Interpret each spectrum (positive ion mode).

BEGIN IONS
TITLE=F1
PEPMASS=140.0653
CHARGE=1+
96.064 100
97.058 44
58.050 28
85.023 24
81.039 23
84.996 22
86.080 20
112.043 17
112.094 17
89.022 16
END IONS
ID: No formula scored well. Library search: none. tR 0.8 min.

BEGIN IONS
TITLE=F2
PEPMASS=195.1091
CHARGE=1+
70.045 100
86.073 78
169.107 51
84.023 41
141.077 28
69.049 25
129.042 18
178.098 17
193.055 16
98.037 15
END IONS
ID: Precursor loses 3 H2O to 141.077. No formula scored well. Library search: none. tR 0.8 min.

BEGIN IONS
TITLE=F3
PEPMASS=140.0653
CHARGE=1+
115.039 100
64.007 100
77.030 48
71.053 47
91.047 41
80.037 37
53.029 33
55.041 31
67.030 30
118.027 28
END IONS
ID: No formula scored well. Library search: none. tR 0.9 min.

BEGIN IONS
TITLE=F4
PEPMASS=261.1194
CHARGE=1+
70.053 100
136.062 36
107.033 14
71.055 12
155.067 10
233.112 8
118.049 4 C4H8NO3+ (loss of C10H9N)
113.057 4
219.084 3
244.022 3
END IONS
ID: [M+H]+ of C14H16N2O3; a weak lead is cyclo(tyrosyl-prolyl), O=C1NC(Cc2ccc(O)cc2)C(=O)N2CCCC12 or something close to it. This scan alone may not settle the call. tR 0.9 min.
Structure candidates for C14H16N2O3 [M+H]+, most likely first: cyclo(tyrosyl-prolyl), O=C1NC(Cc2ccc(O)cc2)C(=O)N2CCCC12, p=0.51 | not listed, p=0.49

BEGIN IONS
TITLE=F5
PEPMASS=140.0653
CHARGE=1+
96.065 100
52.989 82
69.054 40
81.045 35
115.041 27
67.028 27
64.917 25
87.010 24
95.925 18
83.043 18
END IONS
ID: No formula scored well. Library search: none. tR 1.0 min.

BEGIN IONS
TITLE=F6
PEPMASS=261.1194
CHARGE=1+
107.036 100
70.053 61
91.041 22
136.060 15
79.042 13
108.038 12
98.045 12
113.056 10
77.026 9
137.058 7 C8H9O2+ (loss of C6H8N2O)
END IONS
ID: [M+H]+ of C14H16N2O3; a weak lead is cyclo(tyrosyl-prolyl), O=C1NC(Cc2ccc(O)cc2)C(=O)N2CCCC12 or something close to it. This scan alone may not settle the call. tR 1.0 min.
Structure candidates for C14H16N2O3 [M+H]+, most likely first: cyclo(tyrosyl-prolyl), O=C1NC(Cc2ccc(O)cc2)C(=O)N2CCCC12, p=0.41 | not listed, p=0.59

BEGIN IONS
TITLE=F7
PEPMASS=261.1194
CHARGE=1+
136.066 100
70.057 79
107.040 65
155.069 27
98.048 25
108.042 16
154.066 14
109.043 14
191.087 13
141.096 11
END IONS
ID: Ion formula C14H17N2O3+; adduct and structure open. This scan alone may not settle the call. Some main peaks are unassigned, so the spectrum may be mixed. tR 1.0 min.

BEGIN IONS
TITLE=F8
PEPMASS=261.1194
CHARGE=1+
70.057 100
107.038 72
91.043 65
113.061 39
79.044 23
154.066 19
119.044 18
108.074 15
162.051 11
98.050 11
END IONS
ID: Ion formula probably C14H17N2O3+. This scan alone may not settle the call. Some main peaks are unassigned, so the spectrum may be mixed. tR 1.0 min.

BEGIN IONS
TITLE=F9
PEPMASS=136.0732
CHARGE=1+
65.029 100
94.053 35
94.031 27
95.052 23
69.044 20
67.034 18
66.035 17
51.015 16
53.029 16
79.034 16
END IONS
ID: Ion formula C6H11NNaO+; adduct and structure open. Another ion of the same compound would help confirm this. Some main peaks are unassigned, so the spectrum may be mixed. tR 1.0 min.

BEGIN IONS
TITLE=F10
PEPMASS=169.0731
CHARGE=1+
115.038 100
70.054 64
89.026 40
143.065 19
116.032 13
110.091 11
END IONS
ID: Ion C9H10N2Na+, likely [M+Na]+ of C9H10N2; structure open. Another ion of the same compound would help confirm this. tR 1.1 min.

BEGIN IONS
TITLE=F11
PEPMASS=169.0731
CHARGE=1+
115.040 100
116.040 19
89.025 18
141.040 13 C7H6N2Na+ (loss of C2H4)
114.031 8 C6H5NNa+ (loss of C3H5N)
142.050 6
140.035 5
90.030 5
77.030 4
117.044 4
END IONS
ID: Ion C9H10N2Na+, likely [M+Na]+ of C9H10N2; structure open. Another ion of the same compound would help confirm this. tR 1.1 min.

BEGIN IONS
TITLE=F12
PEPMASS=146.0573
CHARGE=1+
77.026 100
65.026 81
51.012 78
91.041 76
53.025 35
90.031 23 C4H5NNa+ (loss of C3H4O)
105.022 19
117.042 17
67.031 17
120.067 15
END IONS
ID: Ion C7H9NNaO+, likely [M+Na]+ of C7H9NO; structure open. This scan alone may not settle the call. tR 1.1 min.
Structure candidates for C7H9NO [M+Na]+, most likely first: 2-Acetyl-1-methylpyrrole, CC(=O)c1cccn1C, p=0.07 | o-Anisidine, COc1ccccc1N, p=0.04 | 4-Ethyl-1H-pyrrole-2-carbaldehyde, CCc1c[nH]c(C=O)c1, p=0.03 | not listed, p=0.86

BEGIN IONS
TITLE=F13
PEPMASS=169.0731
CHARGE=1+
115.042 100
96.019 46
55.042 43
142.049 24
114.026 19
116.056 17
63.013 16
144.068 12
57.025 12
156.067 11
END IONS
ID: [M+Na]+ of C9H10N2; best candidate, uncertain: Dimethylbenzimidazole, Cc1cc2nc[nH]c2cc1C. Another ion of the same compound would help confirm this. tR 1.1 min.

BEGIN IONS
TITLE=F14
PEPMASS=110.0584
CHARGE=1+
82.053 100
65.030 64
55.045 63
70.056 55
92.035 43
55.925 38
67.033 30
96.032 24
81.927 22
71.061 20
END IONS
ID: Ion formula C6H8NO+; adduct and structure open. This scan alone may not settle the call. Some main peaks are unassigned, so the spectrum may be mixed. tR 1.1 min.

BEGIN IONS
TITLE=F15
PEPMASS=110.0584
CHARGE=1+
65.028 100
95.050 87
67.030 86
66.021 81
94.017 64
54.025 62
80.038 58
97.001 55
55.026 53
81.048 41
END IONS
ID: Ion formula C6H8NO+; adduct and structure open. This scan alone may not settle the call. Some main peaks are unassigned, so the spectrum may be mixed. tR 1.1 min.

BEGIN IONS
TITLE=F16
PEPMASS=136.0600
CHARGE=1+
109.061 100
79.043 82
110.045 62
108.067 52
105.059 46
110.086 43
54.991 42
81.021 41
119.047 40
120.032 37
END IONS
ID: Ion formula probably C5H6N5+. This scan alone may not settle the call. tR 1.2 min.

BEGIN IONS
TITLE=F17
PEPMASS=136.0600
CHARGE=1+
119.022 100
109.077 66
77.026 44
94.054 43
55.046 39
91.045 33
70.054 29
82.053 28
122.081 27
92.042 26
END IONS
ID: Ion formula probably C5H6N5+. This scan alone may not settle the call. tR 1.2 min.

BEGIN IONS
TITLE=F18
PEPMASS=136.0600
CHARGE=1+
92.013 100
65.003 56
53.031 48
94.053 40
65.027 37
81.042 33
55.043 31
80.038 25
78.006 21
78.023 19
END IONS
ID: Ion formula C5H6N5+; adduct and structure open. This scan alone may not settle the call. Some main peaks are unassigned, so the spectrum may be mixed. tR 1.2 min.

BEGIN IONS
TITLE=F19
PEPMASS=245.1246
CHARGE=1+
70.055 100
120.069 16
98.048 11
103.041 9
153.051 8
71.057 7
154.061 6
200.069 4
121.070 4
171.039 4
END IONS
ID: Ion formula probably C12H18N2NaO2+. Another ion of the same compound would help confirm this. Some main peaks are unassigned, so the spectrum may be mixed. tR 1.2 min.

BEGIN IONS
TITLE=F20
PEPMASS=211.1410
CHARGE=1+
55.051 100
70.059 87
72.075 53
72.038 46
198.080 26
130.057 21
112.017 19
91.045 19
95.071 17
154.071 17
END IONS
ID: Ion formula C11H19N2O2+; adduct and structure open. This scan alone may not settle the call. Some main peaks are unassigned, so the spectrum may be mixed. tR 1.3 min.

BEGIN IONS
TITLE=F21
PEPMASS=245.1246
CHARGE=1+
70.042 100
120.054 67
154.044 31
98.035 12
121.058 8
172.084 6
71.044 5
126.051 4 C4H9NNaO2+ (loss of C8H9N)
148.035 3
202.094 3
END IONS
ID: Ion formula probably C12H18N2NaO2+. Another ion of the same compound would help confirm this. tR 1.3 min.

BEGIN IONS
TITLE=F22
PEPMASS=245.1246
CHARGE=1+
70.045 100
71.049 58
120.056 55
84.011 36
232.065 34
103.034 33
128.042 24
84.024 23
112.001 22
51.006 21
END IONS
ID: Ion formula probably C12H18N2NaO2+. Another ion of the same compound would help confirm this. Some main peaks are unassigned, so the spectrum may be mixed. tR 1.3 min.

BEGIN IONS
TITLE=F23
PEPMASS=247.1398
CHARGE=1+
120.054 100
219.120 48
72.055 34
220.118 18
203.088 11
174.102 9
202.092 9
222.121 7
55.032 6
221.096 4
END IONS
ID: Candidate ion formulas, none certain: C9H19N4O4+ (score 0.16, explains 59%). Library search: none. tR 1.4 min.

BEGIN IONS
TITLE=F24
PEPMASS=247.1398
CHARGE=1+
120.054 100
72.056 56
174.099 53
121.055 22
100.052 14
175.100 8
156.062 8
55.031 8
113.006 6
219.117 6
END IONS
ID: Candidate ion formulas, none certain: C9H19N4O4+ (score 0.11, explains 55%). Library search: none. tR 1.4 min.

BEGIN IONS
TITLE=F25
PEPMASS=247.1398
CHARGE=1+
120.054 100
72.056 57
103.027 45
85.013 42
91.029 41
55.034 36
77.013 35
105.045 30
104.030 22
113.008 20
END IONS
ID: Candidate ion formulas, none certain: C9H19N4O4+ (score 0.11, explains 77%). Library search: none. tR 1.4 min.

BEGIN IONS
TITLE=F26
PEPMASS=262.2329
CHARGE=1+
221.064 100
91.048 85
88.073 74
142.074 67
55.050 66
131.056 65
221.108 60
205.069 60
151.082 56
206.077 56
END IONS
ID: No formula scored well. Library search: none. tR 1.7 min.

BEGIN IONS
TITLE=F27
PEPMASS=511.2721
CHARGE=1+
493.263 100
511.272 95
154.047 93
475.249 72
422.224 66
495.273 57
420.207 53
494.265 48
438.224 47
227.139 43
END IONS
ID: Precursor loses H2O to 493.263, 2 H2O to 475.249, C3H9NO2 to 420.207. Candidate ion formulas, none certain: C22H40N4NaO8+ (score 0.15, explains 100%). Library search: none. tR 1.8 min.

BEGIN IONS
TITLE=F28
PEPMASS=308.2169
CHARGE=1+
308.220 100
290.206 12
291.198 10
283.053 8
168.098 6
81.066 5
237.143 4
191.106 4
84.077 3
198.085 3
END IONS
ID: Precursor loses H2O to 290.206. No formula scored well. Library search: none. tR 1.8 min.

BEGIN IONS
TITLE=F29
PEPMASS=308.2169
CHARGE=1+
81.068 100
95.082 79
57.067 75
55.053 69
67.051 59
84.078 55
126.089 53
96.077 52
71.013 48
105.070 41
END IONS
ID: Small ions: 105.070 C8H9+, 71.013 C3H3O2+, 55.053 C4H7+. No formula scored well. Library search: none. tR 1.8 min.

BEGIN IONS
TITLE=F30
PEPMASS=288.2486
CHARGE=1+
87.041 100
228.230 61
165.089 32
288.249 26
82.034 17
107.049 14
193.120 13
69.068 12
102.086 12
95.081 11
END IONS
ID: No formula scored well. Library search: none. tR 1.9 min.

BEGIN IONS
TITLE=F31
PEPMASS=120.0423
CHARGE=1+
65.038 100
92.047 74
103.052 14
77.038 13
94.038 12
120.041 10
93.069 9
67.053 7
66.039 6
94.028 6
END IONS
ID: Precursor loses CO to 92.047. Small ions: 77.038 C6H5+. No formula scored well. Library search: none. tR 1.9 min.

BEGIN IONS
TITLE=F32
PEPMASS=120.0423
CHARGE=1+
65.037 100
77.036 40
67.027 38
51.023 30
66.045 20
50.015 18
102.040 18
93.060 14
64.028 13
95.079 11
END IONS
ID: Precursor loses HNCO to 77.036. No formula scored well. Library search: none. tR 1.9 min.

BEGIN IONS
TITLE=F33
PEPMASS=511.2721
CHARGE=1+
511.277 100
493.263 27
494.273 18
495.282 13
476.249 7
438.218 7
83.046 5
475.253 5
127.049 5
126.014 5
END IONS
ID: Precursor loses H2O to 493.263, 2 H2O to 475.253. Candidate ion formulas, none certain: C22H40N4NaO8+ (score 0.18, explains 82%); C24H39N4O8+ (score 0.11, explains 82%). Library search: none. tR 1.9 min.

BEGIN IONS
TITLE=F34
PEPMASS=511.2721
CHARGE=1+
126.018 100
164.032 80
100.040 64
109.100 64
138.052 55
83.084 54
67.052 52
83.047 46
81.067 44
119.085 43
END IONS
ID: Small ions: 126.018 C5H4NO3+, 100.040 C4H6NO2+. No formula scored well. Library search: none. tR 1.9 min.

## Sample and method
Source: Antarctic bacteria
Mass spectrometer: Agilent QTOF
Preparation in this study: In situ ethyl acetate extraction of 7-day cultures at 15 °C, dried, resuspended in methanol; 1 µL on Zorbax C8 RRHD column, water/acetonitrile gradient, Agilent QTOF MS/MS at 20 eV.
Sample: treatment: sodium nitroprusside (SNP)
Title: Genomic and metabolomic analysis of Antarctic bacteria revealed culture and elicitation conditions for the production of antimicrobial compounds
Keywords: Metabolome, Antarctic, Bacteria
Repository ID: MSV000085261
